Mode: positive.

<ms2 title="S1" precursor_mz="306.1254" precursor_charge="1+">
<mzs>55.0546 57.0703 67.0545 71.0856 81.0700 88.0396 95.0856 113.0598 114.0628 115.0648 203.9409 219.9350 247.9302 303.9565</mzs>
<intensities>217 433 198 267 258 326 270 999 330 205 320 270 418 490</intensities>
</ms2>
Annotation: Low-mass fragments fit 113.0598 C6H9O2+, 95.0856 C7H11+, 88.0396 C3H6NO2+, 81.0700 C6H9+, 71.0856 C5H11+, 67.0545 C5H7+, 57.0703 C4H9+, 55.0546 C4H7+. Eluted at 5.9 min.

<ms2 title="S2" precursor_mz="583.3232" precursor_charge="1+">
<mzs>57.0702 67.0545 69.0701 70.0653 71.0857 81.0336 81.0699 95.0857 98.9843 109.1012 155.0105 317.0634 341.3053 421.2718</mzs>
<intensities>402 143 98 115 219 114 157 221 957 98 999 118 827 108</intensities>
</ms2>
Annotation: Precursor loses C6H10O5 to 421.2718. Low-mass fragments fit 109.1012 C8H13+, 95.0857 C7H11+, 81.0699 C6H9+, 81.0336 C5H5O+, 71.0857 C5H11+, 70.0653 C4H8N+, 69.0701 C5H9+, 67.0545 C5H7+, 57.0702 C4H9+. Eluted at 5.9 min.

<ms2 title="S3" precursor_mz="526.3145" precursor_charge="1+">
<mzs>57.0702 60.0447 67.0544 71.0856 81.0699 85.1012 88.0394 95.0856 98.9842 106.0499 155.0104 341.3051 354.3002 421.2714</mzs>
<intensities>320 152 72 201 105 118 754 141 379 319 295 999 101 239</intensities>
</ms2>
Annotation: A weak lead: LPS 18:0, C24H48NO9P, [M+H]+. Eluted at 6.0 min.
Peaks: m/z 57.0702 C4H9+; m/z 60.0447 C2H6NO+; m/z 67.0544 C5H7+; m/z 71.0856 C5H11+; m/z 81.0699 C6H9+; m/z 85.1012 C6H13+; m/z 88.0394 C3H6NO2+; m/z 95.0856 C7H11+; m/z 98.9842 H4O4P+; m/z 106.0499 C3H8NO3+; m/z 155.0104 C3H8O5P+; m/z 341.3051 C21H41O3+; m/z 354.3002 C21H40NO3+; m/z 421.2714 C21H42O6P+

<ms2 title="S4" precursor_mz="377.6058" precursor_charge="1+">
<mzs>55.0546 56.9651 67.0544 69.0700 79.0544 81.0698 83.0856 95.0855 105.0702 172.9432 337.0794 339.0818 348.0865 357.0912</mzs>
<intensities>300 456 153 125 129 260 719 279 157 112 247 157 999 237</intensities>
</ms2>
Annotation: Low-mass fragments fit 105.0702 C8H9+, 95.0855 C7H11+, 83.0856 C6H11+, 81.0698 C6H9+, 79.0544 C6H7+, 69.0700 C5H9+, 67.0544 C5H7+, 55.0546 C4H7+. Eluted at 6.0 min.

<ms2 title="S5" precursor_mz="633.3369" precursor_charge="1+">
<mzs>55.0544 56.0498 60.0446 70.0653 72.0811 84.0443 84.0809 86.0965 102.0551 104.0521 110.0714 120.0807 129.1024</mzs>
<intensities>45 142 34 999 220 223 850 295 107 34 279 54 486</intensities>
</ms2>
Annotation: Low-mass fragments fit 129.1024 C6H13N2O+, 120.0807 C8H10N+, 110.0714 C5H8N3+, 102.0551 C4H8NO2+, 86.0965 C5H12N+, 84.0809 C5H10N+, 84.0443 C4H6NO+, 72.0811 C4H10N+, 70.0653 C4H8N+, 56.0498 C3H6N+. Eluted at 6.2 min.

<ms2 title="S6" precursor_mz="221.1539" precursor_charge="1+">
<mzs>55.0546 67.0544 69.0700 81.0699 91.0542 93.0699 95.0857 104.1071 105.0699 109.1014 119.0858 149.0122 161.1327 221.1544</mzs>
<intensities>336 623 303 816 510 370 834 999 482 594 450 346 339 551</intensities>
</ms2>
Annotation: Composition C14H21O2+; not identified further. Eluted at 6.8 min.
Peaks: m/z 55.0546 C4H7+; m/z 67.0544 C5H7+; m/z 69.0700 C5H9+; m/z 81.0699 C6H9+; m/z 91.0542 C7H7+; m/z 93.0699 C7H9+; m/z 95.0857 C7H11+; m/z 105.0699 C8H9+; m/z 109.1014 C8H13+; m/z 119.0858 C9H11+; m/z 161.1327 C12H17+ loss of C2H4O2; m/z 221.1544 C14H21O2+ precursor

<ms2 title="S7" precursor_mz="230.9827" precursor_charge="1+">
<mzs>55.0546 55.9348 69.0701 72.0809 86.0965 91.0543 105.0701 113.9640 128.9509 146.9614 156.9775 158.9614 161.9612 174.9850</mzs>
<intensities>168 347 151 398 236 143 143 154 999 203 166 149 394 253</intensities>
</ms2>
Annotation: Likely inorganic or metal-containing ion. Eluted at 7.2 min.

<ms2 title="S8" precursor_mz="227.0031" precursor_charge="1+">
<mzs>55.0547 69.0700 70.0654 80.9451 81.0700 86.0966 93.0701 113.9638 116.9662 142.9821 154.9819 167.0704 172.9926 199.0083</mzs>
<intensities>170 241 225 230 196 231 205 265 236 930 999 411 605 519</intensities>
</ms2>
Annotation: Precursor loses CO to 199.0083, C6H10O4 to 80.9451. Eluted at 7.4 min.

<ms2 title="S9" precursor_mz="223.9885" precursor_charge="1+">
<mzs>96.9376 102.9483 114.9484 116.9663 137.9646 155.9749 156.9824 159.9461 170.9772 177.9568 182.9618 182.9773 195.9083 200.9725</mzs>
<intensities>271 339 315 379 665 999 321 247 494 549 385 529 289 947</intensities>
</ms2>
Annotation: Likely inorganic or metal-containing ion. Eluted at 7.5 min.

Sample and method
Sample origin: Mus musculus
Mass spectrometer: Q Exactive
Preparation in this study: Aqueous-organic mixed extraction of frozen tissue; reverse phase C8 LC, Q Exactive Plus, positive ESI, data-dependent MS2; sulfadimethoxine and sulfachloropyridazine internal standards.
This injection: setting: 5 cm from anus; treatment: uninfected control; method: reverse phase C8, positive ESI, Q Exactive Plus, ddMS2; health: healthy; material: large intestine tissue; time: 12 days post infection
Project: Mice GIMap Large-Intestine Positive
Repository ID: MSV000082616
